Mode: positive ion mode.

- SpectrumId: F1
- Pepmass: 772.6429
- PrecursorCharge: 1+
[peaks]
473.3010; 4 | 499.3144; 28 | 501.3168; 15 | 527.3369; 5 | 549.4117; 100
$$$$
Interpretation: Tentative composition C48H86NO6+. This scan alone may not settle the call. Retention time: 25.3 min.

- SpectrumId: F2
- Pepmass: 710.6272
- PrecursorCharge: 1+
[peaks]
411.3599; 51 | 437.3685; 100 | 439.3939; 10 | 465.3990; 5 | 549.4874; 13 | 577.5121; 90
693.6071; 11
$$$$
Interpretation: Ion formula C43H84NO6+; adduct and structure open. Retention time: 25.3 min.

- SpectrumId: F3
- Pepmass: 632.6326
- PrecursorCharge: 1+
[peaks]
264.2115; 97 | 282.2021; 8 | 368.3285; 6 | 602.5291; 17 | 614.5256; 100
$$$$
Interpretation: Ion formula C42H82NO2+; adduct and structure open. This scan alone may not settle the call. Much of the strong signal is not assigned to this ion. Retention time: 25.3 min.

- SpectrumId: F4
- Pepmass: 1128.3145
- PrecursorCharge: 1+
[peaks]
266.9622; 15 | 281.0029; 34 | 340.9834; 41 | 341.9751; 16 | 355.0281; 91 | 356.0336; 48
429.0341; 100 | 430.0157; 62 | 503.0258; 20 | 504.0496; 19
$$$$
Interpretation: Likely siloxane background ion. This scan alone may not settle the call. Confidence 0.93. Retention time: 25.3 min.

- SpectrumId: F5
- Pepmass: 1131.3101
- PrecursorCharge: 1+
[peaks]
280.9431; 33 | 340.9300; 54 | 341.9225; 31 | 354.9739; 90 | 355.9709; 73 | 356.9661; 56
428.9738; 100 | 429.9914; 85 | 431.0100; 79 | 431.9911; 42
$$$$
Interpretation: Likely siloxane background ion. This scan alone may not settle the call. Confidence 0.93. Retention time: 25.4 min.

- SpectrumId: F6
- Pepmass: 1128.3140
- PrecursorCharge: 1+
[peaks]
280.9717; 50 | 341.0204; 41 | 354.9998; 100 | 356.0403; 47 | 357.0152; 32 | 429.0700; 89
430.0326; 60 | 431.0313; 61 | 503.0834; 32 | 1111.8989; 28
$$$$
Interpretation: Likely siloxane background ion. This scan alone may not settle the call. Confidence 0.93. Retention time: 25.5 min.

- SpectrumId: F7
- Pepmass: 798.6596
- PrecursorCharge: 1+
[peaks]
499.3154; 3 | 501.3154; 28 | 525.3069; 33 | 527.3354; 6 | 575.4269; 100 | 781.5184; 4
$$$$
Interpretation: Ion formula C50H88NO6+; adduct and structure open. This scan alone may not settle the call. Retention time: 25.5 min.

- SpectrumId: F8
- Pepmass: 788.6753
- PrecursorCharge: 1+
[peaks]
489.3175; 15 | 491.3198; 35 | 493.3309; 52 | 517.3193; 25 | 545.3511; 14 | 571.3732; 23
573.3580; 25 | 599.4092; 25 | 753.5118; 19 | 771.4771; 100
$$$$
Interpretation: Tentative composition C49H90NO6+. Much of the strong signal is not assigned to this ion. Retention time: 25.5 min.

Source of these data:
Sample origin: Homo sapiens
Mass spectrometer: LTQ Velos ETD
Method: LC-MS/MS lipidomics, positive mode
Material: blood plasma
Clinical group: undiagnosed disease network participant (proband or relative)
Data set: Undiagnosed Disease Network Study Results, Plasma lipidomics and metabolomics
